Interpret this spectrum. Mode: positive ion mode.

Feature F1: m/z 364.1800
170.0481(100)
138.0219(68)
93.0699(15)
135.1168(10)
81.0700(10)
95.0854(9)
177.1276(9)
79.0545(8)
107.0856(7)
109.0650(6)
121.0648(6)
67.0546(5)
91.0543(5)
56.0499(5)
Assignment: Small ions: 135.1168 C10H15+, 109.0650 C7H9O+, 107.0856 C8H11+, 95.0854 C7H11+, 93.0699 C7H9+, 91.0543 C7H7+, 81.0700 C6H9+, 79.0545 C6H7+, 67.0546 C5H7+, 56.0499 C3H6N+. Candidate ion formulas, none certain: C16H30NO6S+ (score 0.24, explains 97%). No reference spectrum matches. Elutes at 170 s.

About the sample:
Source given for the study: environmental samples
Acquired on: Q Exactive
Study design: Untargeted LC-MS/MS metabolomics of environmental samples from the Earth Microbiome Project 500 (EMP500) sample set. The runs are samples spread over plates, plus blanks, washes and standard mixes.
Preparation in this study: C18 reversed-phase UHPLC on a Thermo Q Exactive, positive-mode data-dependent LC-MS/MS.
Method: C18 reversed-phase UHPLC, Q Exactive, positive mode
Data set: EMP 500 Metabolomics
Tags: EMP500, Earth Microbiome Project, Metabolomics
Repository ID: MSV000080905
